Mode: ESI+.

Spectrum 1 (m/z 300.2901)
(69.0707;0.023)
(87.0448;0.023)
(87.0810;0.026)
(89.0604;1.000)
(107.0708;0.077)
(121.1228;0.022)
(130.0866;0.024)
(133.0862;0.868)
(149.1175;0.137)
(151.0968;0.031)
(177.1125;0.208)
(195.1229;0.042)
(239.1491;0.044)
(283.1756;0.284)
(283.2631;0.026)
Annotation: The ion is C18H38NO2+. Some main peaks are unassigned, so the spectrum may be mixed. The spectrum may be mixed. RT 44 s. CE 27.5.

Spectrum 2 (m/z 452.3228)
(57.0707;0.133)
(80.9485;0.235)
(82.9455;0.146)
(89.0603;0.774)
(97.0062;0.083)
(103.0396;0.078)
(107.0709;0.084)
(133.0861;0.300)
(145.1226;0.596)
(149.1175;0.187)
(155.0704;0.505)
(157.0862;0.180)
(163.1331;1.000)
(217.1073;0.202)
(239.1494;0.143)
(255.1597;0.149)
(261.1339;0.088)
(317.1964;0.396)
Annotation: [M+NH4]+ of C22H42O8, probably Bis[2-(2-butoxyethoxy)ethyl] hexandioate, CCCCOCCOCCOC(=O)CCCCC(=O)OCCOCCOCCCC. RT 45 s. CE 27.5.
Peak formulas, by exact mass: m/z 57.0707 C4H9+; m/z 89.0603 C4H9O2+; m/z 103.0396 C4H7O3+; m/z 107.0709 C4H11O3+; m/z 133.0861 C6H13O3+; m/z 145.1226 C8H17O2+; m/z 149.1175 C7H17O3+; m/z 155.0704 C8H11O3+; m/z 157.0862 C8H13O3+; m/z 163.1331 C8H19O3+; m/z 217.1073 C10H17O5+; m/z 239.1494 C10H23O6+
Chance of each structure for C22H42O8 [M+NH4]+: Bis[2-(2-butoxyethoxy)ethyl] hexandioate, CCCCOCCOCCOC(=O)CCCCC(=O)OCCOCCOCCCC (0.70); something else (0.30)

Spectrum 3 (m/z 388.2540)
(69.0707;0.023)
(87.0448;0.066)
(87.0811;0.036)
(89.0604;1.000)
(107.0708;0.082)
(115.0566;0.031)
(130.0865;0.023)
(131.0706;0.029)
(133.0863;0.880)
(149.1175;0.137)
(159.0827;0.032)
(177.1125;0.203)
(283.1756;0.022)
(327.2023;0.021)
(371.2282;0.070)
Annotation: [M+NH4]+ of C16H34O9, probably Octaethylene glycol, OCCOCCOCCOCCOCCOCCOCCOCCO. RT 45 s. CE 27.5.
Peak formulas, by exact mass: m/z 87.0448 C4H7O2+; m/z 89.0604 C4H9O2+; m/z 107.0708 C4H11O3+; m/z 133.0863 C6H13O3+; m/z 149.1175 C7H17O3+; m/z 177.1125 C8H17O4+; m/z 371.2282 C16H35O9+ (loss of NH3)
Chance of each structure for C16H34O9 [M+NH4]+: Octaethylene glycol, OCCOCCOCCOCCOCCOCCOCCOCCO (0.87); something else (0.13)

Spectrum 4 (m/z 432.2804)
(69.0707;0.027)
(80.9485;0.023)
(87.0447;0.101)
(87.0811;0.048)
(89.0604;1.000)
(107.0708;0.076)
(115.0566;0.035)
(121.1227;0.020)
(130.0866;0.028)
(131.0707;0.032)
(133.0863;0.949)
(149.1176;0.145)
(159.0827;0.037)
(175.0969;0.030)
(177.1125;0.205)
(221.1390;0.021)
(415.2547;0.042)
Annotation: [M+NH4]+ of C18H38O10, probably Nonaethylene glycol, OCCOCCOCCOCCOCCOCCOCCOCCOCCO. Likely class: Organooxygen compounds. RT 45 s. CE 27.5.
Peak formulas, by exact mass: m/z 87.0447 C4H7O2+; m/z 87.0811 C5H11O+; m/z 89.0604 C4H9O2+; m/z 107.0708 C4H11O3+; m/z 133.0863 C6H13O3+; m/z 149.1176 C7H17O3+; m/z 177.1125 C8H17O4+; m/z 415.2547 C18H39O10+ (loss of NH3)
Chance of each structure for C18H38O10 [M+NH4]+: Nonaethylene glycol, OCCOCCOCCOCCOCCOCCOCCOCCOCCO (0.86); something else (0.14)

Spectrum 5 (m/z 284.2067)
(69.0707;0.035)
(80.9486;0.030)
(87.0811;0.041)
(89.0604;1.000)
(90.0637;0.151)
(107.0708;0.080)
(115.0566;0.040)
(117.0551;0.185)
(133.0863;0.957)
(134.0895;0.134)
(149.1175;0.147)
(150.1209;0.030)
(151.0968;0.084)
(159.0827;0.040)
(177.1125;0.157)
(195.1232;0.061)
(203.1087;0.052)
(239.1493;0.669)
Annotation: C12H30NO6+; most likely C12H26O6 as [M+NH4]+. No structure assigned. RT 46 s. CE 27.5.
Peak formulas, by exact mass: m/z 87.0811 C5H11O+; m/z 89.0604 C4H9O2+; m/z 107.0708 C4H11O3+; m/z 117.0551 C5H9O3+; m/z 133.0863 C6H13O3+; m/z 149.1175 C7H17O3+; m/z 151.0968 C6H15O4+; m/z 195.1232 C8H19O5+ (loss of C4H11NO); m/z 239.1493 C10H23O6+ (loss of C2H7N)

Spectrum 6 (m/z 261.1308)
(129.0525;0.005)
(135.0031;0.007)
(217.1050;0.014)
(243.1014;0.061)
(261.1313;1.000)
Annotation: Tentative composition C10H22NaO6+. A better scan would help confirm this. RT 46 s. CE 27.5.

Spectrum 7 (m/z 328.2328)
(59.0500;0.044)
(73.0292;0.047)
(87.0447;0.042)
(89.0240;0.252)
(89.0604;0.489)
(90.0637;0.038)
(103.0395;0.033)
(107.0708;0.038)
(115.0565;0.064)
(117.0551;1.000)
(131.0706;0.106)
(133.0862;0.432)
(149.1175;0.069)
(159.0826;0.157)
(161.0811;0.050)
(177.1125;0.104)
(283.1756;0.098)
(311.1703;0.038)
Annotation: Tentative composition C14H34NO7+. The spectrum may be mixed. RT 47 s. CE 27.5.
Peak formulas, by exact mass: m/z 59.0500 C3H7O+; m/z 73.0292 C3H5O2+; m/z 87.0447 C4H7O2+; m/z 89.0240 C3H5O3+; m/z 89.0604 C4H9O2+; m/z 117.0551 C5H9O3+; m/z 131.0706 C6H11O3+; m/z 133.0862 C6H13O3+; m/z 149.1175 C7H17O3+; m/z 161.0811 C7H13O4+; m/z 177.1125 C8H17O4+; m/z 283.1756 C12H27O7+ (loss of C2H7N)

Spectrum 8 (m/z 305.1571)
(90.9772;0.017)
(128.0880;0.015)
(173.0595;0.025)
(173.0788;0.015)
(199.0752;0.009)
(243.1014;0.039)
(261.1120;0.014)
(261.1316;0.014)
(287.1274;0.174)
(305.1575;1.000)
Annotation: The ion is C12H26NaO7+. RT 48 s. CE 27.5.

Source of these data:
Organism or sample type: Homo sapiens
Mass spectrometer: Thermo Q Exactive Orbitrap
Treatment: adipogenic differentiation cocktail
Strain: TERT-hWA
Extract: hexane phase
Material: Adipocyte spheroids
Time: day 12
Method: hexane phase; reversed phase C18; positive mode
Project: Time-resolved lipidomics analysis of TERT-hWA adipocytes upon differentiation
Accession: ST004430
